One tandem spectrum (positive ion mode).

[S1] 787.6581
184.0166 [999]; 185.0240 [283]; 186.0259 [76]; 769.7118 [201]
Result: Ion formula probably C45H90N2O6P+. What was isolated is the M+2 isotope of that ion. Estimated probability 0.51. RT 1337 s.

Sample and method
Organism or sample type: Homo sapiens
Acquired on: LTQ Velos ETD
Study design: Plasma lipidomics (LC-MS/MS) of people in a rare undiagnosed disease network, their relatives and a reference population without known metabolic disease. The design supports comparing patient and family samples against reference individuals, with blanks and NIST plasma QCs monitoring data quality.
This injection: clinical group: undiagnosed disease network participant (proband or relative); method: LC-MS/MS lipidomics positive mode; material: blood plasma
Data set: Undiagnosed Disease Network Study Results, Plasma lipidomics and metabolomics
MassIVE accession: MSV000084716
